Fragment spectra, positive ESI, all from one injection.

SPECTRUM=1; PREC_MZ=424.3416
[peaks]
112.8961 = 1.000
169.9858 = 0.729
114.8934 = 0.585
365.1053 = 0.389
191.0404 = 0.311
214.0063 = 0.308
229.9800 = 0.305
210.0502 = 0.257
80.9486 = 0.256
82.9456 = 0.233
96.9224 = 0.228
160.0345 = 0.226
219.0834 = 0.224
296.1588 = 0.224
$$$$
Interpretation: Ion formula C25H46NO4+; adduct and structure open. A better scan would help confirm this. Much of the strong signal is not assigned to this ion. Retention 0.5 min. CE 35.

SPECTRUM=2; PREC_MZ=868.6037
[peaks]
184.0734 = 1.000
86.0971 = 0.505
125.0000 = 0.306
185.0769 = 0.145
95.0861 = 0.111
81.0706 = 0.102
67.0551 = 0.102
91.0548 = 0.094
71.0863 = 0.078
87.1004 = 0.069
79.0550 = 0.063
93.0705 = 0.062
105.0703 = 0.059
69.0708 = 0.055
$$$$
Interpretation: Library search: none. Formula: undetermined. By mass alone: 105.0703 C8H9+, 95.0861 C7H11+, 93.0705 C7H9+, 91.0548 C7H7+. Retention 12.1 min. CE 45.

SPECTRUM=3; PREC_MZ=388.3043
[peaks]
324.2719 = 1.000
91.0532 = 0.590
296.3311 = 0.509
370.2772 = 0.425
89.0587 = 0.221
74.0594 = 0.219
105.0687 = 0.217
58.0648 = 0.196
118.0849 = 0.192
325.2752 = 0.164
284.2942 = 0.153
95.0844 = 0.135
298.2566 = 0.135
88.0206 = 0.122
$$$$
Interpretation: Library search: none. Formula: undetermined. By mass alone: 74.0594 C3H8NO+, 58.0648 C3H8N+. Retention 1.8 min. CE 35.

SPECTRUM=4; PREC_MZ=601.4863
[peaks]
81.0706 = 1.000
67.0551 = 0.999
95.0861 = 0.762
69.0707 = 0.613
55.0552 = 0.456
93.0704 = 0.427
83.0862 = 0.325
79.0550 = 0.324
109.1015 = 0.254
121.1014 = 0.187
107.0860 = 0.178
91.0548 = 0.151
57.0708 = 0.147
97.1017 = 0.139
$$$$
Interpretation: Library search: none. Formula: undetermined. By mass alone: 121.1014 C9H13+, 109.1015 C8H13+, 107.0860 C8H11+, 95.0861 C7H11+, 93.0704 C7H9+. Retention 5.7 min. CE 45.

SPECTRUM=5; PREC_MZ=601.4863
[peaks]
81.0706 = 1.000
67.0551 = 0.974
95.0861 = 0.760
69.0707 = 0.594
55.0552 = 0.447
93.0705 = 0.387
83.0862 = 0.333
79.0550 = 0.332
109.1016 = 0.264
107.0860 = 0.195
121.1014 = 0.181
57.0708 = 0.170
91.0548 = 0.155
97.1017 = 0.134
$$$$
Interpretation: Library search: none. Formula: undetermined. By mass alone: 121.1014 C9H13+, 109.1016 C8H13+, 107.0860 C8H11+, 95.0861 C7H11+, 93.0705 C7H9+. Retention 7.3 min. CE 45.

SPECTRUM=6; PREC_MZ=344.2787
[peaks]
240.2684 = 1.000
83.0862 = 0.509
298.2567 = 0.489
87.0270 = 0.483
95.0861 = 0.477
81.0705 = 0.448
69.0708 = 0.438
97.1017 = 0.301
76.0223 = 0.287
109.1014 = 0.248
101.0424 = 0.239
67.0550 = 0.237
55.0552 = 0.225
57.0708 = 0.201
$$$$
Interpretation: Ion formula C19H38NO4+; adduct and structure open. A better scan would help confirm this. Confidence 0.94. Retention 1.7 min. CE 35.

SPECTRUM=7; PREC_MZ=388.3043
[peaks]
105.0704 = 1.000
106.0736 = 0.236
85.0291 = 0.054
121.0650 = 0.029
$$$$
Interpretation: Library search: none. Formula candidates: C21H42NO5+, score 0.26. By mass alone: 105.0704 C8H9+. Retention 0.6 min. CE 35.

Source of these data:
Source: Homo sapiens
Acquired on: Thermo LTQ XL
Study design: Lipidomic profiling of lung tissue from non-small cell lung cancer patients (adenocarcinoma and squamous cell carcinoma) to find discriminant lipids. Tumor tissue was compared with paired adjacent and distant normal tissue, with discovery and validation sets.
This injection: material: lung tissue; chromatography: Reversed phase; ACQUITY UPLC BEH C18 (50 x 2.1mm,1.7um)
Dataset: Tissue Lipidomic Profiling for Detection of Non-Small Cell Lung Cancer
